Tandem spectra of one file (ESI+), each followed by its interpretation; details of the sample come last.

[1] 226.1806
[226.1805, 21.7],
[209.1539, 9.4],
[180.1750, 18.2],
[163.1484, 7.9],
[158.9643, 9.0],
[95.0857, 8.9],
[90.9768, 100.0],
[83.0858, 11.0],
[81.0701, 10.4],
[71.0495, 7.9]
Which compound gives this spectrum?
Best ion formula, uncertain: C13H24NO2+. Much of the strong signal is not assigned to this ion. RT 3.8 min.

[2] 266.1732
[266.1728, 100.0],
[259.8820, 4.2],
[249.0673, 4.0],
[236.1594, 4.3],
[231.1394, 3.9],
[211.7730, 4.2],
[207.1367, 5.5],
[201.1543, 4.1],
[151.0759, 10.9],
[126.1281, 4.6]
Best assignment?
The ion is C13H25NNaO3+. This ion alone may not settle the call. RT 3.8 min.

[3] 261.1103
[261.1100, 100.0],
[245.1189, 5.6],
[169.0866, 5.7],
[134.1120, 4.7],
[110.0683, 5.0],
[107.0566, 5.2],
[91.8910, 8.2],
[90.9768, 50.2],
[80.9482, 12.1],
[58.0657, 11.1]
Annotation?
The ion is C13H18NaO4+. This ion alone may not settle the call. RT 3.8 min.

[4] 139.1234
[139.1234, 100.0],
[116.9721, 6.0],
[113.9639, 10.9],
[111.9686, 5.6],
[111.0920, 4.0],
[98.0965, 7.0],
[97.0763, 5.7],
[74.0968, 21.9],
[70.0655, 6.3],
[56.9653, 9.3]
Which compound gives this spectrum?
Best ion formula, uncertain: C8H15N2+. This spectrum alone may not be enough to confirm it. RT 3.9 min.

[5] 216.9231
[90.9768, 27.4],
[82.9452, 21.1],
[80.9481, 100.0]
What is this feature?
Reads as salt cluster ion (C2O2ClF3Na3+). RT 3.9 min.

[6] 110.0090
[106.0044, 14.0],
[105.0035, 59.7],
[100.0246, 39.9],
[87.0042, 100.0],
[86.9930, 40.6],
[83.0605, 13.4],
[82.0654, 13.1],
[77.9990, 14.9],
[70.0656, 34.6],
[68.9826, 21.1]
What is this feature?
Reads as magnesium adduct ion (MgC3H4NO2+). RT 3.9 min.

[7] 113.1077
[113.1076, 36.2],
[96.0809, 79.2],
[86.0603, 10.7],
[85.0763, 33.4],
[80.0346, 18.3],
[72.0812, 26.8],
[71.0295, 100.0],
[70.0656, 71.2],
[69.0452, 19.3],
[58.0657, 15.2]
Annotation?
Likely formula C6H12N2 ([M+H]+, ion C6H13N2+). RT 3.9 min.
Assigned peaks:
- m/z 58.0657 C3H8N+ (C3H5N lost)
- m/z 69.0452 C3H5N2+ (C3H8 lost)
- m/z 70.0656 C4H8N+ (C2H5N lost)
- m/z 72.0812 C4H10N+ (C2H3N lost)
- m/z 85.0763 C4H9N2+ (C2H4 lost)
- m/z 96.0809 C6H10N+ (NH3 lost)
- m/z 113.1076 precursor

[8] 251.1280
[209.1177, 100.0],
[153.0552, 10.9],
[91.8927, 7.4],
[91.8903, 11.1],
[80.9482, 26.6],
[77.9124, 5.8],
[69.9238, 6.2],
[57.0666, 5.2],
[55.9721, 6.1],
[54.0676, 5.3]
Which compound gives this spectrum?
The ion is C14H19O4+. This scan alone may not settle the call. RT 4.0 min.
Assigned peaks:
- m/z 153.0552 C8H9O3+ (C6H10O lost)
- m/z 209.1177 C12H17O3+ (C2H2O lost)

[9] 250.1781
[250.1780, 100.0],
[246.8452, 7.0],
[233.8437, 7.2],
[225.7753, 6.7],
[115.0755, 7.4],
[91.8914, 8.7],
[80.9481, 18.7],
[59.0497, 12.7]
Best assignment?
The ion is C13H25NNaO2+. This ion alone may not settle the call. RT 4.0 min.

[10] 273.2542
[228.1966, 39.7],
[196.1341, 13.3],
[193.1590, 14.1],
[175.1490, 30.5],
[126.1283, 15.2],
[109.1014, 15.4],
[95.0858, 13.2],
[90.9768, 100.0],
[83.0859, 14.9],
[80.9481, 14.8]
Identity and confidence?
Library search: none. Formula: undetermined. Losses from the precursor: C2H7N to 228.1966. Small ions: 126.1283 C8H16N+, 109.1014 C8H13+, 95.0858 C7H11+, 83.0859 C6H11+. RT 4.1 min.

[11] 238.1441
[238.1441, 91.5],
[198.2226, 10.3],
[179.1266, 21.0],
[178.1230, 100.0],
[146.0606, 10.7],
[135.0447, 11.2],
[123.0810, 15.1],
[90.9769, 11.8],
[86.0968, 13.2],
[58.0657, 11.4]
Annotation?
Best ion formula, uncertain: C13H20NO3+. RT 4.1 min.
Assigned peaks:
- m/z 58.0657 C3H8N+
- m/z 86.0968 C5H12N+
- m/z 123.0810 C8H11O+
- m/z 135.0447 C8H7O2+
- m/z 178.1230 C11H16NO+ (C2H4O2 lost)
- m/z 238.1441 precursor

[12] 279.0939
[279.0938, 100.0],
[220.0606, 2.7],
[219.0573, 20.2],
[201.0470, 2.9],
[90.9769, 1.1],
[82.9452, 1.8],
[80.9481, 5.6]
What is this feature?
Best ion formula, uncertain: C18H16OP+. This scan alone may not settle the call. RT 4.2 min.

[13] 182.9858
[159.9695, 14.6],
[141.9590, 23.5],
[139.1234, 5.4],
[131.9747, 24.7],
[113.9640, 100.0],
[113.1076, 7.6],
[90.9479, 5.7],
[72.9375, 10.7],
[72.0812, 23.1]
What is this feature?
Likely inorganic or metal-containing ion. RT 4.2 min.

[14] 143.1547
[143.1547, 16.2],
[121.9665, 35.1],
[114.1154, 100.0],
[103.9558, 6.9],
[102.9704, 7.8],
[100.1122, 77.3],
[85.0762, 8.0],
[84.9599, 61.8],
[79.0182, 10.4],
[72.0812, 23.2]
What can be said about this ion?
Likely formula C8H18N2 ([M+H]+, ion C8H19N2+). RT 4.2 min.
Assigned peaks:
- m/z 72.0812 C4H10N+ (C4H9N lost)
- m/z 85.0762 C4H9N2+ (C4H10 lost)
- m/z 100.1122 C6H14N+ (C2H5N lost)
- m/z 143.1547 precursor

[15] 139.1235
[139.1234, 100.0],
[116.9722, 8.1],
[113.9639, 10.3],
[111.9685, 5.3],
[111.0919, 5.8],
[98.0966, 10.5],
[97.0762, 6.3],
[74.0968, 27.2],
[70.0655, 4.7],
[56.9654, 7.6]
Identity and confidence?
Best ion formula, uncertain: C8H15N2+. This scan alone may not settle the call. RT 4.2 min.
Assigned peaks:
- m/z 70.0655 C4H8N+ (C4H7N lost)
- m/z 74.0968 C4H12N+ (C4H3N lost)
- m/z 97.0762 C5H9N2+ (C3H6 lost)
- m/z 98.0966 C6H12N+ (C2H3N lost)
- m/z 111.0919 C6H11N2+ (C2H4 lost)
- m/z 139.1234 precursor

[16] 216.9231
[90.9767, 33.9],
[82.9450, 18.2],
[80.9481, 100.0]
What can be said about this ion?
Reads as salt cluster ion (C2O2ClF3Na3+). RT 4.2 min.

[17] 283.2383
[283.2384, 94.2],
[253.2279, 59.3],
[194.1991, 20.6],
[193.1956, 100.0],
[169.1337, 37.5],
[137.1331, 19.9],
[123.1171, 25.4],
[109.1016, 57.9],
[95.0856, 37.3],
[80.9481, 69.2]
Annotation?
Likely formula C16H30N2O2 ([M+H]+, ion C16H31N2O2+). RT 4.3 min.
Assigned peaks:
- m/z 95.0856 C7H11+
- m/z 109.1016 C8H13+
- m/z 123.1171 C9H15+
- m/z 137.1331 C10H17+
- m/z 169.1337 C9H17N2O+
- m/z 193.1956 C14H25+ (C2H6N2O2 lost)
- m/z 253.2279 C15H29N2O+ (CH2O lost)
- m/z 283.2384 precursor

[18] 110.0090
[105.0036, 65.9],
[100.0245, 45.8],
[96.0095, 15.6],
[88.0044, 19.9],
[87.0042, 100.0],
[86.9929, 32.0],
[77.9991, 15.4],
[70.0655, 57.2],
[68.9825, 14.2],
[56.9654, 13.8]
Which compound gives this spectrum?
Reads as magnesium adduct ion (MgC3H4NO2+). RT 4.3 min.

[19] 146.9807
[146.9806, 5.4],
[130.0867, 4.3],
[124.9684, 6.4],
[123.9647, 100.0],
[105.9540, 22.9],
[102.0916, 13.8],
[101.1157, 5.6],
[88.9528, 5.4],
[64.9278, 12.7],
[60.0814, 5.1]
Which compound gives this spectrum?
Likely inorganic or metal-containing ion. RT 4.3 min.

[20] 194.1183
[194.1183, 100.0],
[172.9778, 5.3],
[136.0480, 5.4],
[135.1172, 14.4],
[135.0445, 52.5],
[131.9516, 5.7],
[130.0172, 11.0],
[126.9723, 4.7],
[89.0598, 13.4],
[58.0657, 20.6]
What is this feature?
Best ion formula, uncertain: C11H16NO2+. RT 4.3 min.
Assigned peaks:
- m/z 58.0657 C3H8N+
- m/z 135.0445 C8H7O2+ (C3H9N lost)
- m/z 135.1172 C10H15+ (CHNO2 lost)
- m/z 194.1183 precursor
Candidates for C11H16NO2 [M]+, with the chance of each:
- (3-carboxyphenyl)methyl-trimethylazanium, C[N+](C)(C)Cc1cccc(C(=O)O)c1 (0.39)
- (4-carboxyphenyl)methyl-trimethylazanium, C[N+](C)(C)Cc1ccc(C(=O)O)cc1 (0.05)
- none of these (0.56)

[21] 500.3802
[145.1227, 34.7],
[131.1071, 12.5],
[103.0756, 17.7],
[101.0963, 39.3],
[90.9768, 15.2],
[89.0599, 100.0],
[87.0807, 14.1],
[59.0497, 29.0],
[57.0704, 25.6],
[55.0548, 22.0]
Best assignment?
Tentatively CCCCOCCOCCOCCOCCOCCOCCOCCOCCOCCCC or a related isomer (C24H50O9, [M+NH4]+). Likely class: Organooxygen compounds. RT 4.3 min.
Assigned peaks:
- m/z 55.0548 C4H7+
- m/z 57.0704 C4H9+
- m/z 59.0497 C3H7O+
- m/z 87.0807 C5H11O+
- m/z 89.0599 C4H9O2+
- m/z 101.0963 C6H13O+
- m/z 103.0756 C5H11O2+
- m/z 131.1071 C7H15O2+
- m/z 145.1227 C8H17O2+
Candidates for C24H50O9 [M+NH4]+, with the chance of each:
- CCCCOCCOCCOCCOCCOCCOCCOCCOCCOCCCC (0.28)
- CCCCOCCOCCOCC(C)OCC(C)OCC(C)OCC(C)OCCOCCO (in silico) (0.03)
- none of these (0.69)

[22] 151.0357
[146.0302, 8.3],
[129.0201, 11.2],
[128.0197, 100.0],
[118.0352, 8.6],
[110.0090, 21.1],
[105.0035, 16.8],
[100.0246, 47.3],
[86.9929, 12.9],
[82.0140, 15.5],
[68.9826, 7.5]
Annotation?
Reads as magnesium adduct ion (MgC5H7N2O2+). RT 4.4 min.

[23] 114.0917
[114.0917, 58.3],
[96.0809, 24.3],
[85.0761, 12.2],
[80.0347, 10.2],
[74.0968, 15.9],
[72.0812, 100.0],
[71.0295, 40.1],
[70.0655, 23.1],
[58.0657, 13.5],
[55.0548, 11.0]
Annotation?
Likely formula C6H11NO ([M+H]+, ion C6H12NO+). RT 4.4 min.
Assigned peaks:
- m/z 55.0548 C4H7+ (C2H5NO lost)
- m/z 58.0657 C3H8N+ (C3H4O lost)
- m/z 70.0655 C4H8N+ (C2H4O lost)
- m/z 72.0812 C4H10N+ (C2H2O lost)
- m/z 96.0809 C6H10N+ (H2O lost)
- m/z 114.0917 precursor
Candidates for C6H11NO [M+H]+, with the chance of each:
- 3-iminohexan-2-one, CCCC(=N)C(C)=O (0.08)
- 2-Acetylpyrrolidine, CC(=O)C1CCCN1 (0.05)
- 5-iminohexan-2-one, CC(=N)CCC(C)=O (0.03)
- none of these (0.84)

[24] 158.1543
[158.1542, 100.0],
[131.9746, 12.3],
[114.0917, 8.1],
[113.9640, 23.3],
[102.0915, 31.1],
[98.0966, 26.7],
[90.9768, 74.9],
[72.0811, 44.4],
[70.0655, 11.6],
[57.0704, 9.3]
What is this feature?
Likely formula C9H19NO ([M+H]+, ion C9H20NO+). RT 4.4 min.
Assigned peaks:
- m/z 57.0704 C4H9+
- m/z 70.0655 C4H8N+ (C5H12O lost)
- m/z 72.0811 C4H10N+ (C5H10O lost)
- m/z 98.0966 C6H12N+ (C3H8O lost)
- m/z 102.0915 C5H12NO+ (C4H8 lost)
- m/z 114.0917 C6H12NO+ (C3H8 lost)
- m/z 158.1542 precursor
Candidates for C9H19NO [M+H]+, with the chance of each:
- N-(2-methylpropyl)pentanamide, CCCCC(=O)NCC(C)C (0.11)
- 3-methyl-N-(2-methylpropyl)butanamide, CC(C)CNC(=O)CC(C)C (0.08)
- N,N-dibutylformamide, CCCCN(C=O)CCCC (0.04)
- none of these (0.77)

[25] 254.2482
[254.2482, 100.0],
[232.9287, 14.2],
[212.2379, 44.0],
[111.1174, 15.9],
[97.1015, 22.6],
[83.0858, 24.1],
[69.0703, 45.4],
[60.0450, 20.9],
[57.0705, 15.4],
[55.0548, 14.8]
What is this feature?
Likely formula C16H31NO ([M+H]+, ion C16H32NO+). RT 4.4 min.
Assigned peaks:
- m/z 55.0548 C4H7+
- m/z 57.0705 C4H9+
- m/z 60.0450 C2H6NO+
- m/z 69.0703 C5H9+
- m/z 83.0858 C6H11+
- m/z 97.1015 C7H13+
- m/z 111.1174 C8H15+
- m/z 212.2379 C14H30N+ (C2H2O lost)
- m/z 254.2482 precursor
Candidates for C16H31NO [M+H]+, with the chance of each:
- N-[(E)-tetradec-2-enyl]acetamide, CCCCCCCCCCCC=CCNC(C)=O (0.22)
- none of these (0.78)

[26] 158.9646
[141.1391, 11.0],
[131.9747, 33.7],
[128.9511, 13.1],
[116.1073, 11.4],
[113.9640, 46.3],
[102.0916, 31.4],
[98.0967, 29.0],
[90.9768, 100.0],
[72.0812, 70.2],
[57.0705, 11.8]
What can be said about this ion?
Likely inorganic or metal-containing ion. This scan alone may not settle the call. RT 4.4 min.

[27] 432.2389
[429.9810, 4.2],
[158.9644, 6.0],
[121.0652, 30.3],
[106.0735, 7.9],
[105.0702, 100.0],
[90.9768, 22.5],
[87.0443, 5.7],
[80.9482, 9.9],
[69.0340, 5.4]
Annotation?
Best ion formula, uncertain: C24H34NO6+. This scan alone may not settle the call. RT 4.5 min.
Assigned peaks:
- m/z 69.0340 C4H5O+
- m/z 87.0443 C4H7O2+
- m/z 105.0702 C8H9+
- m/z 121.0652 C8H9O+

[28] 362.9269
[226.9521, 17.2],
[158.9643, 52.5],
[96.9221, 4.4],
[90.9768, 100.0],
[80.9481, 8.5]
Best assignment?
Reads as salt cluster ion (C5H5O10Na6+). RT 4.5 min.

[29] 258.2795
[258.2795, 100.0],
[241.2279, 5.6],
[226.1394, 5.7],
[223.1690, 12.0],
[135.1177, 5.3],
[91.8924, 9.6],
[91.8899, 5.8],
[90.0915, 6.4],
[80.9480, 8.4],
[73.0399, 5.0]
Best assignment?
Best ion formula, uncertain: C16H36NO+. This scan alone may not settle the call. RT 4.5 min.

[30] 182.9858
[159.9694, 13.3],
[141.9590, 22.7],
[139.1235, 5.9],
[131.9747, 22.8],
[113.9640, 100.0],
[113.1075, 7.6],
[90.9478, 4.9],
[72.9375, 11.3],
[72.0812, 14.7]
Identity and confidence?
Likely inorganic or metal-containing ion. RT 4.5 min.

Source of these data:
Organism or sample type: Homo sapiens
Instrument: Q Exactive
Material: serum
Title: U19 T1000 Serum Untargeted Metabolomics
Accession: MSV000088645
